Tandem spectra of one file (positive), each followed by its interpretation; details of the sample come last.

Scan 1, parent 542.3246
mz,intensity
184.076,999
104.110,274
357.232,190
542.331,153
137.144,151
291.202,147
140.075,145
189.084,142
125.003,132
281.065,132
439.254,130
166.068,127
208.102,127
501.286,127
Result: Ion formula C28H49NO7P+; adduct and structure open. A better scan would help confirm this. tR 6.3 min.

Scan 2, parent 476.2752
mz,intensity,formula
433.232,999,C19H39NaO7P+ (C2H5N lost)
313.275,585,C19H37O3+ (C2H7NNaO4P lost)
195.006,352,
434.236,326,
476.275,218,C21H44NNaO7P+ precursor
353.271,193,
176.997,157,
308.293,144,
415.220,125,C19H37NaO6P+ (C2H7NO lost)
120.972,121,
153.997,119,
417.212,107,
195.852,106,
137.007,104,
Result: A weak lead: LPE 16:0, C21H44NO7P, [M+Na]+. Confidence 0.54. tR 6.8 min.

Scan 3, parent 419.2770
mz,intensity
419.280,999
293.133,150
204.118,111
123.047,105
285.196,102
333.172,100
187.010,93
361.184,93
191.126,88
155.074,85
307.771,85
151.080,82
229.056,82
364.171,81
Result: Tentative composition C25H39O5+. A better scan would help confirm this. tR 7.6 min.

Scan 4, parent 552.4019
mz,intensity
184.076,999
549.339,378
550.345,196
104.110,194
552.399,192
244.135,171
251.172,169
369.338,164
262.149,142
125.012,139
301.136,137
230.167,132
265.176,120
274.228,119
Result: Likely formula C28H58NO7P ([M+H]+, ion C28H59NO7P+). tR 8.3 min.

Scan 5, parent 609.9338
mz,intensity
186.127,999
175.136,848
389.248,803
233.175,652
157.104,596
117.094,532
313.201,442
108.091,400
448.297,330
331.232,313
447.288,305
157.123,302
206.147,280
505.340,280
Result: Small ions: 157.123 C9H17O2+. tR 8.5 min.

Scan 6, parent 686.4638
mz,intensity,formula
279.121,999,C15H19O5+
445.187,685,C24H29O8+
335.186,295,C19H27O5+
446.192,222,
501.245,185,
219.175,154,C15H23O+
163.117,135,
389.249,130,
557.305,130,
149.062,123,
336.191,95,
447.185,88,
186.130,83,
501.317,83,
Result: Likely formula C40H60O8 ([M+NH4]+, ion C40H64NO8+). A better scan would help confirm this. Confidence 0.85. tR 9.4 min.

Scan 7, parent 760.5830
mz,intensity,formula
184.076,999,C12H10NO+
451.300,199,
760.594,175,
185.078,144,
86.099,96,
758.491,94,
697.464,91,
758.567,77,
377.257,74,
404.335,71,C22H46NO5+
86.981,68,
489.394,66,
295.229,65,
465.272,65,
Result: Likely the lipid PC 34:1 (C42H82NO8P, [M+H]+). Confidence 0.74. tR 9.4 min.

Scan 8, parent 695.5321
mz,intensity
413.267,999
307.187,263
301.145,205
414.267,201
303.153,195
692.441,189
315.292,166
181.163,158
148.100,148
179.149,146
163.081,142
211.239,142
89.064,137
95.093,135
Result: Unassigned. tR 9.9 min.

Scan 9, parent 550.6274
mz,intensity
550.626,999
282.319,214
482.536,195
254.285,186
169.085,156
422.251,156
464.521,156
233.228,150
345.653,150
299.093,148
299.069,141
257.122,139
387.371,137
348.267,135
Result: Tentative composition C38H80N+. Much of the strong signal is not assigned to this ion. tR 12.2 min.

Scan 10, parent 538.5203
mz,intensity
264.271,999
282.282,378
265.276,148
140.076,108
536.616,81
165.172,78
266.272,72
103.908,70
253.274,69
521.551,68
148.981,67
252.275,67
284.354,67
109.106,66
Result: Ion formula C34H68NO3+; adduct and structure open. tR 12.9 min.

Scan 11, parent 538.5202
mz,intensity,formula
264.270,999,C18H34N+
265.275,200,
252.272,137,
282.282,121,
535.328,95,
149.988,86,
536.620,76,
345.161,73,
283.280,70,
211.214,62,
264.161,58,
257.114,51,
305.158,51,
221.153,49,C14H21O2+
Result: A weak lead: Cer 34:1;O2, C34H67NO3, [M+H]+. Confidence 0.56. tR 12.9 min.

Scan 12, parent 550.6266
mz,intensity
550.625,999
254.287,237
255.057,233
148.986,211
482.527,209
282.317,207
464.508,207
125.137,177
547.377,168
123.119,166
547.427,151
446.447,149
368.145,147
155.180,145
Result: Tentative composition C38H80N+. Much of the strong signal is not assigned to this ion. tR 13.1 min.

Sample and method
Species: Mus musculus
Instrument: maXis
Preparation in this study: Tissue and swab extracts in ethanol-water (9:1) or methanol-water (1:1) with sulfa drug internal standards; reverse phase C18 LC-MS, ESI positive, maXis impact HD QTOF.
Health: healthy
Genotype: germ free
Method: extraction methanol-water (1:1); C18 positive ESI
Extract: methanol-water (1:1)
Sex: female
Study: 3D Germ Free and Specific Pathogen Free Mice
Keywords: mouse
Repository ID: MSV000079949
